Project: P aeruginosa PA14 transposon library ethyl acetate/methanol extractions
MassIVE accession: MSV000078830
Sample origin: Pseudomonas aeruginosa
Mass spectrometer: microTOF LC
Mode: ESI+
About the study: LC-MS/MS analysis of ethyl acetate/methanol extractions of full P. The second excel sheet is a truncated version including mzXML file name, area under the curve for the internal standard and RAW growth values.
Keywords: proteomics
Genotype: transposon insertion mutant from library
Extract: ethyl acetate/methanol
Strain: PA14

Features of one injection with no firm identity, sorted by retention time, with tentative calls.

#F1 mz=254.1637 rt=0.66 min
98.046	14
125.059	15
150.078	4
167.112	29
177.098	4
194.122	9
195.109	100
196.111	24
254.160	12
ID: Best ion formula, uncertain: C11H20N5O2+. This scan alone may not settle the call. Much of the strong signal is not assigned to this ion.

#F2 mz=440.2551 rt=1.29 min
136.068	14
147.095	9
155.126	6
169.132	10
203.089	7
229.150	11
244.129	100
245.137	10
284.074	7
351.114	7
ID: C20H34N5O6+; most likely C20H33N5O6 as [M+H]+. No structure assigned. This scan alone may not settle the call.
Candidates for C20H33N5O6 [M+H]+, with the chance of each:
- CC(C)C(NC(=O)C1CCCN1)C(=O)N1CCCC1C(=O)NC(CCC(N)=O)C(=O)O (in silico) 0.19
- none of these 0.81
Annotated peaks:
- m/z 244.129 C10H18N3O4+

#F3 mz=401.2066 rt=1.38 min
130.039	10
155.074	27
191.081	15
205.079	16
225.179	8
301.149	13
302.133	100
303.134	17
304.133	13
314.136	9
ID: C17H29N4O7+; most likely C17H28N4O7 as [M+H]+. No structure assigned. This scan alone may not settle the call.
Candidates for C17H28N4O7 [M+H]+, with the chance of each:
- CC(C)C(N)C(=O)N1CCCC1C(=O)NCC(=O)NC(CCC(=O)O)C(=O)O (in silico) 0.16
- none of these 0.84
Annotated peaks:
- m/z 130.039 C7H4N3+
- m/z 191.081 C10H11N2O2+
- m/z 301.149 C12H21N4O5+
- m/z 302.133 C12H20N3O6+
- m/z 314.136 C13H20N3O6+

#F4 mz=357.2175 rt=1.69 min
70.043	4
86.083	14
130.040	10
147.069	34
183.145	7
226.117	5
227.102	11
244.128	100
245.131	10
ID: C16H29N4O5+; most likely C16H28N4O5 as [M+H]+. No structure assigned. This scan alone may not settle the call.
Candidates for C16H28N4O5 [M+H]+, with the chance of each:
- Ile-Pro-Gln, CCC(C)C(N)C(=O)N1CCCC1C(=O)NC(CCC(N)=O)C(=O)O 0.10
- Leu-Pro-Gln, CC(C)CC(N)C(=O)N1CCCC1C(=O)NC(CCC(N)=O)C(=O)O 0.07
- none of these 0.83
Annotated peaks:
- m/z 130.040 C7H4N3+
- m/z 226.117 C10H16N3O3+
- m/z 227.102 C10H15N2O4+
- m/z 244.128 C10H18N3O4+

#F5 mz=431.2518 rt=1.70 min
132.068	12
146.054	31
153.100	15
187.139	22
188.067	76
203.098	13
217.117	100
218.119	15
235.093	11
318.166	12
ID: C19H35N4O7+; most likely C19H34N4O7 as [M+H]+. No structure assigned. This scan alone may not settle the call.
Annotated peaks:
- m/z 188.067 C6H10N3O4+
- m/z 217.117 C9H17N2O4+
- m/z 235.093 C8H15N2O6+
- m/z 318.166 C13H24N3O6+

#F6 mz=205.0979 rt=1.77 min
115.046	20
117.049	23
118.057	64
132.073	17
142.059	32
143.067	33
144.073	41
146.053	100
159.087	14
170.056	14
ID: Best ion formula, uncertain: C11H13N2O2+. Much of the strong signal is not assigned to this ion.

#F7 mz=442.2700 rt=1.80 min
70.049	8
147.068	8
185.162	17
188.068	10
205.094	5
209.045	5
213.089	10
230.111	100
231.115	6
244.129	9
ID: C20H36N5O6+; most likely C20H35N5O6 as [M+H]+. No structure assigned. This scan alone may not settle the call.
Candidates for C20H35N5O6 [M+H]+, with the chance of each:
- CCC(C)C(N)C(=O)NC(C(=O)N1CCCC1C(=O)NC(CC(N)=O)C(=O)O)C(C)C (in silico) 0.08
- CC(C)CC(N)C(=O)NC(C(=O)N1CCCC1C(=O)NC(CC(N)=O)C(=O)O)C(C)C (in silico) 0.04
- none of these 0.88
Annotated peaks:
- m/z 205.094 C6H13N4O4+
- m/z 244.129 C10H18N3O4+

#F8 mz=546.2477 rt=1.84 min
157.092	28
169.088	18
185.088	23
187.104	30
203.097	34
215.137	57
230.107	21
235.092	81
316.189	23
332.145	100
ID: C22H36N5O11+; most likely C22H35N5O11 as [M+H]+. No structure assigned. This scan alone may not settle the call.
Candidates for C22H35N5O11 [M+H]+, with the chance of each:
- CC(C)C(NC(=O)C(N)CC(=O)O)C(=O)N1CCCC1C(=O)NC(CO)C(=O)NC(CCC(=O)O)C(=O)O (in silico) 0.08
- CC(C)C(N)C(=O)NC(CC(=O)O)C(=O)N1CCCC1C(=O)NC(CO)C(=O)NC(CCC(=O)O)C(=O)O (in silico) 0.03
- none of these 0.89
Annotated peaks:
- m/z 169.088 C9H13O3+
- m/z 235.092 C8H15N2O6+

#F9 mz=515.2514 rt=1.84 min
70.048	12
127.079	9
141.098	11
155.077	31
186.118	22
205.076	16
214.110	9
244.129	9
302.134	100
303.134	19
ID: C21H35N6O9+; most likely C21H34N6O9 as [M+H]+. No structure assigned. This scan alone may not settle the call.
Candidates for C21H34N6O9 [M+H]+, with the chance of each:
- CC(C)C(NC(=O)C(N)CC(N)=O)C(=O)N1CCCC1C(=O)NCC(=O)NC(CCC(=O)O)C(=O)O (in silico) 0.17
- none of these 0.83
Annotated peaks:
- m/z 205.076 C14H9N2+
- m/z 244.129 C10H18N3O4+
- m/z 303.134 C16H19N2O4+

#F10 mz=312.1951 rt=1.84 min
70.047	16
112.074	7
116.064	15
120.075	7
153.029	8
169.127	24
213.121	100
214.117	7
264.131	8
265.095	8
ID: [M+H]+ of C15H25N3O4; a weak lead is Val-pro-pro, CC(C)C(N)C(=O)N1CCCC1C(=O)N1CCCC1C(=O)O or something close to it. This scan alone may not settle the call.
Candidates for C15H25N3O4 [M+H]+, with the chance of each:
- Val-pro-pro, CC(C)C(N)C(=O)N1CCCC1C(=O)N1CCCC1C(=O)O 0.55
- CCCC(N)C(=O)N1CCCC1C(=O)N1CCCC1C(=O)O (in silico) 0.03
- none of these 0.42
Annotated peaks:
- m/z 112.074 C6H10NO+
- m/z 153.029 C6H5N2O3+
- m/z 213.121 C10H17N2O3+
- m/z 214.117 C9H16N3O3+

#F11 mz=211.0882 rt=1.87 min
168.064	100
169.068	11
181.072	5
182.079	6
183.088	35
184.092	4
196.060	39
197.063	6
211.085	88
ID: Best ion formula, uncertain: C13H11N2O+. This scan alone may not settle the call. Much of the strong signal is not assigned to this ion.

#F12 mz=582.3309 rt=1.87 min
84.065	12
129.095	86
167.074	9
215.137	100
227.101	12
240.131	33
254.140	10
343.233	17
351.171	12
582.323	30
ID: C26H44N7O8+; most likely C26H43N7O8 as [M+H]+. No structure assigned. This scan alone may not settle the call.
Annotated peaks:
- m/z 240.131 C6H18N5O5+
- m/z 582.323 precursor

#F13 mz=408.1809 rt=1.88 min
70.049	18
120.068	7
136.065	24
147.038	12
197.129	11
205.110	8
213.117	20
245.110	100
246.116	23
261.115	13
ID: [M+H]+ of C19H25N3O7; a weak lead is Tyr-Pro-Glu, NC(Cc1ccc(O)cc1)C(=O)N1CCCC1C(=O)NC(CCC(=O)O)C(=O)O or something close to it. This scan alone may not settle the call.
Candidates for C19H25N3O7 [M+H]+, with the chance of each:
- Tyr-Pro-Glu, NC(Cc1ccc(O)cc1)C(=O)N1CCCC1C(=O)NC(CCC(=O)O)C(=O)O 0.60
- none of these 0.40
Annotated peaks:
- m/z 147.038 C4H7N2O4+
- m/z 197.129 C10H17N2O2+
- m/z 245.110 C10H17N2O5+

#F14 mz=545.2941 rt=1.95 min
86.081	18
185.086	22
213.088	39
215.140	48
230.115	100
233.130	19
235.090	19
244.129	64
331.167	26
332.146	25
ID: C23H41N6O9+; most likely C23H40N6O9 as [M+H]+. No structure assigned. This scan alone may not settle the call.
Candidates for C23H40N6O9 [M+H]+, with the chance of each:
- CC(C)C(NC(=O)C1CCCN1C(=O)C(NC(=O)C(CCC(N)=O)NC(=O)C(N)C(C)O)C(C)O)C(=O)O (in silico) 0.19
- none of these 0.81
Annotated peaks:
- m/z 215.140 C10H19N2O3+
- m/z 235.090 C8H15N2O6+
- m/z 244.129 C10H18N3O4+
- m/z 331.167 C11H27N2O9+
- m/z 332.146 C13H22N3O7+

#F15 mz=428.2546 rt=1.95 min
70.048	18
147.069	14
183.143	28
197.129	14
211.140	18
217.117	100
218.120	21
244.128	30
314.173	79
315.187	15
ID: C19H34N5O6+; most likely C19H33N5O6 as [M+H]+. No structure assigned. Likely class: Polypeptides. This scan alone may not settle the call.
Candidates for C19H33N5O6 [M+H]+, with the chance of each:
- CCC(C)C(NC(=O)C(C)N)C(=O)N1CCCC1C(=O)NC(CCC(N)=O)C(=O)O (in silico) 0.11
- CC(C)CC(NC(=O)C(C)N)C(=O)N1CCCC1C(=O)NC(CCC(N)=O)C(=O)O (in silico) 0.07
- none of these 0.82
Annotated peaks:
- m/z 197.129 C10H17N2O2+
- m/z 211.140 C6H19N4O4+
- m/z 314.173 C14H24N3O5+

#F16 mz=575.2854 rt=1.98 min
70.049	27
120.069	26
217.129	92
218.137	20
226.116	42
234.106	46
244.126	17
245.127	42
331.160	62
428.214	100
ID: [M+H]+ of C27H38N6O8; a weak lead is NC(=O)CCC(NC(=O)C1CCCN1C(=O)C1CCCN1C(=O)C(N)Cc1ccccc1)C(=O)NC(CO)C(=O)O or something close to it. This scan alone may not settle the call.
Candidates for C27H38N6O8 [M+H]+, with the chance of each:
- NC(=O)CCC(NC(=O)C1CCCN1C(=O)C1CCCN1C(=O)C(N)Cc1ccccc1)C(=O)NC(CO)C(=O)O 0.60
- none of these 0.40
Annotated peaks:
- m/z 217.129 C8H17N4O3+
- m/z 226.116 C5H16N5O5+
- m/z 234.106 C8H16N3O5+

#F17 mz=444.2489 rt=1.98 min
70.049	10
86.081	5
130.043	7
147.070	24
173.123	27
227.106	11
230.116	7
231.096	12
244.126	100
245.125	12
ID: C19H34N5O7+; most likely C19H33N5O7 as [M+H]+. No structure assigned. This scan alone may not settle the call.
Candidates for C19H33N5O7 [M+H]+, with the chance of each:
- CC(C)C(NC(=O)C(N)C(C)O)C(=O)N1CCCC1C(=O)NC(CCC(N)=O)C(=O)O (in silico) 0.07
- CCC(C)C(NC(=O)C(N)CO)C(=O)N1CCCC1C(=O)NC(CCC(N)=O)C(=O)O (in silico) 0.05
- none of these 0.88
Annotated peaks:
- m/z 227.106 C15H15O2+
- m/z 245.125 C9H17N4O4+

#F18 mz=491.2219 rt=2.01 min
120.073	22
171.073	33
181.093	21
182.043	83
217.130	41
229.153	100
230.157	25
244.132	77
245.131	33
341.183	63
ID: C20H35N4O8S+; most likely C20H34N4O8S as [M+H]+. No structure assigned. This scan alone may not settle the call.
Annotated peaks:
- m/z 181.093 C4H13N4O4+
- m/z 217.130 C8H17N4O3+
- m/z 229.153 C11H21N2O3+

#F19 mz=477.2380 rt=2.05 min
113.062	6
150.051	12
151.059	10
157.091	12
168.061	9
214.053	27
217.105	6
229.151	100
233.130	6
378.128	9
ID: C20H37N4O7S+; most likely C20H36N4O7S as [M+H]+. No structure assigned. This scan alone may not settle the call.
Candidates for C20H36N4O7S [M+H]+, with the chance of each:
- CCC(C)C(NC(=O)C1CCCN1C(=O)C(CCS(C)=O)NC(=O)C(N)C(C)O)C(=O)O (in silico) 0.07
- CC(C)CC(NC(=O)C1CCCN1C(=O)C(CCS(C)=O)NC(=O)C(N)C(C)O)C(=O)O (in silico) 0.03
- none of these 0.90
Annotated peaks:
- m/z 150.051 C3H8N3O4+
- m/z 214.053 C9H12NO3S+

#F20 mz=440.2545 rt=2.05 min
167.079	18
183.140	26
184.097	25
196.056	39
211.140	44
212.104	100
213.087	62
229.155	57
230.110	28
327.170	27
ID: C20H34N5O6+; most likely C20H33N5O6 as [M+H]+. No structure assigned. This scan alone may not settle the call.
Candidates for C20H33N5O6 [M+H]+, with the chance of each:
- CCC(C)C(N)C(=O)N1CCCC1C(=O)NC(CC(N)=O)C(=O)N1CCCC1C(=O)O (in silico) 0.05
- CC(C)CC(N)C(=O)N1CCCC1C(=O)NC(CC(N)=O)C(=O)N1CCCC1C(=O)O (in silico) 0.05
- none of these 0.90
Annotated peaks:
- m/z 183.140 C11H19O2+
- m/z 184.097 C9H14NO3+
- m/z 196.056 C4H10N3O6+
- m/z 211.140 C6H19N4O4+
- m/z 212.104 C9H14N3O3+
- m/z 213.087 C9H13N2O4+
- m/z 229.155 C11H21N2O3+

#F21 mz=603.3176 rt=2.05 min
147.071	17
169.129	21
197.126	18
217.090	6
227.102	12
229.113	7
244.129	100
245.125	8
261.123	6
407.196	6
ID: Best ion formula, uncertain: C29H43N6O8+. This scan alone may not settle the call.
Candidates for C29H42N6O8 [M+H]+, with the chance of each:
- CC(C)C(N)C(=O)N1CCCC1C(=O)NC(Cc1ccc(O)cc1)C(=O)N1CCCC1C(=O)NC(CCC(N)=O)C(=O)O 0.24
- CC(C)C(NC(=O)C1CCCN1)C(=O)NC(Cc1ccc(O)cc1)C(=O)NC(CCC(N)=O)C(=O)N1CCCC1C(=O)O (in silico) 0.03
- none of these 0.73
Annotated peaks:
- m/z 197.126 C5H17N4O4+
- m/z 229.113 C5H17N4O6+
- m/z 244.129 C10H18N3O4+
- m/z 245.125 C9H17N4O4+
- m/z 261.123 C14H17N2O3+

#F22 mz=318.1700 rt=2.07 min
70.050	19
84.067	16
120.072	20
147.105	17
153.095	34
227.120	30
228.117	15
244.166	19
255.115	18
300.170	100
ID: Best ion formula, uncertain: C18H24NO4+. This scan alone may not settle the call. Much of the strong signal is not assigned to this ion.

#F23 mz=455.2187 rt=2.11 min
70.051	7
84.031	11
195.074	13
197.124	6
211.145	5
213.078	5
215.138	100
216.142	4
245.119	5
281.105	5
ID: C20H31N4O8+; most likely C20H30N4O8 as [M+H]+. No structure assigned. This scan alone may not settle the call.
Candidates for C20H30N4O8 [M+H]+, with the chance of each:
- CC(C)C(NC(=O)C1CCCN1C(=O)C(CCC(=O)O)NC(=O)C1CCC(=O)N1)C(=O)O (in silico) 0.13
- none of these 0.87
Annotated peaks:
- m/z 197.124 C5H17N4O4+
- m/z 211.145 C11H19N2O2+
- m/z 215.138 C10H19N2O3+
- m/z 245.119 C15H17O3+

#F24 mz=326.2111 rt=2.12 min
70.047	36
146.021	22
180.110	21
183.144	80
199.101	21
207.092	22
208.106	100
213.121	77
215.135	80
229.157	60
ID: Best ion formula, uncertain: C16H28N3O4+. This scan alone may not settle the call.
Candidates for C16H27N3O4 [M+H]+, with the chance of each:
- Ile-Pro-Pro, CCC(C)C(N)C(=O)N1CCCC1C(=O)N1CCCC1C(=O)O 0.22
- Leu-Pro-Pro, CC(C)CC(N)C(=O)N1CCCC1C(=O)N1CCCC1C(=O)O 0.18
- Pro-Ile-Pro, CCC(C)C(NC(=O)C1CCCN1)C(=O)N1CCCC1C(=O)O 0.05
- Pro-Leu-Pro, CC(C)CC(NC(=O)C1CCCN1)C(=O)N1CCCC1C(=O)O 0.04
- none of these 0.51
Annotated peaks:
- m/z 146.021 C3H4N3O4+
- m/z 208.106 C10H14N3O2+
- m/z 213.121 C10H17N2O3+

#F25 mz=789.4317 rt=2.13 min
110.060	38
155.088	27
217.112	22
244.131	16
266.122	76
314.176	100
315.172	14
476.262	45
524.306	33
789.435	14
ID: C36H57N10O10+; most likely C36H56N10O10 as [M+H]+. No structure assigned. This scan alone may not settle the call.
Annotated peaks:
- m/z 110.060 C6H8NO+

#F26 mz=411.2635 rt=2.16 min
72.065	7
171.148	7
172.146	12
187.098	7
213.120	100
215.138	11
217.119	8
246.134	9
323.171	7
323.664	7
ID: [M+H]+ of C20H34N4O5; a weak lead is CC(C)C(N)C(=O)NC(C(=O)N1CCCC1C(=O)N1CCCC1C(=O)O)C(C)C or something close to it. This scan alone may not settle the call.
Candidates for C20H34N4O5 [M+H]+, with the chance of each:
- CC(C)C(N)C(=O)NC(C(=O)N1CCCC1C(=O)N1CCCC1C(=O)O)C(C)C 0.61
- none of these 0.39
Annotated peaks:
- m/z 171.148 C9H19N2O+
- m/z 213.120 C5H17N4O5+
- m/z 215.138 C10H19N2O3+
- m/z 217.119 C9H17N2O4+
- m/z 246.134 C11H20NO5+
- m/z 323.171 C15H23N4O4+

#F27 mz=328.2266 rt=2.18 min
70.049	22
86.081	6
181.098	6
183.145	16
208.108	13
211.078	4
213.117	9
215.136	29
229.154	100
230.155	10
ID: C16H30N3O4+; most likely C16H29N3O4 as [M+H]+. No structure assigned. This scan alone may not settle the call.
Candidates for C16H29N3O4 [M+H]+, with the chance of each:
- CCC(C)C(NC(=O)C1CCCN1C(=O)C(N)C(C)C)C(=O)O 0.12
- Ile-Pro-Val, CCC(C)C(N)C(=O)N1CCCC1C(=O)NC(C(=O)O)C(C)C 0.10
- Diprotin B, CC(C)CC(NC(=O)C1CCCN1C(=O)C(N)C(C)C)C(=O)O 0.06
- Leu-Pro-Val, CC(C)CC(N)C(=O)N1CCCC1C(=O)NC(C(=O)O)C(C)C 0.04
- none of these 0.68
Annotated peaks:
- m/z 181.098 C9H13N2O2+
- m/z 229.154 C11H21N2O3+

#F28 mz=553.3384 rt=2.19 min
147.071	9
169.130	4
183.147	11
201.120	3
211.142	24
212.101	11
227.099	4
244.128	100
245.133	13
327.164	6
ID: Best ion formula, uncertain: C26H45N6O7+. This scan alone may not settle the call.
Annotated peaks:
- m/z 227.099 C5H15N4O6+
- m/z 244.128 C10H18N3O4+

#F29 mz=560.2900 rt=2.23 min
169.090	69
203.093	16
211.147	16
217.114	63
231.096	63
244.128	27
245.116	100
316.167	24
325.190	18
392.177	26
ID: C24H42N5O10+; most likely C24H41N5O10 as [M+H]+. No structure assigned. This scan alone may not settle the call.
Candidates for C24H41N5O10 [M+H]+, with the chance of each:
- CCC(C)C(NC(=O)C(CCC(=O)O)NC(=O)C(N)C(C)O)C(=O)N1CCCC1C(=O)NC(C(=O)O)C(C)O (in silico) 0.11
- CC(C)CC(NC(=O)C(CCC(=O)O)NC(=O)C(N)C(C)O)C(=O)N1CCCC1C(=O)NC(C(=O)O)C(C)O (in silico) 0.07
- none of these 0.82
Annotated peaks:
- m/z 211.147 C16H19+
- m/z 244.128 C10H18N3O4+
- m/z 245.116 C15H17O3+
- m/z 325.190 C15H25N4O4+
- m/z 392.177 C14H26N5O8+

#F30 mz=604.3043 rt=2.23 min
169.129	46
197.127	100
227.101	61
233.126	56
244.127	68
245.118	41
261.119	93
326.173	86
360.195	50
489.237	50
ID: C29H42N5O9+; most likely C29H41N5O9 as [M+H]+. No structure assigned. This scan alone may not settle the call.
Candidates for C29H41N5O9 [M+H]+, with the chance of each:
- beta-casochemotide-1, CC(C)C(NC(=O)C1CCCN1C(=O)C(N)Cc1ccc(O)cc1)C(=O)NC(CCC(=O)O)C(=O)N1CCCC1C(=O)O 0.43
- none of these 0.57
Annotated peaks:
- m/z 197.127 C10H17N2O2+
- m/z 245.118 C15H17O3+
- m/z 261.119 C9H17N4O5+
- m/z 489.237 C24H33N4O7+
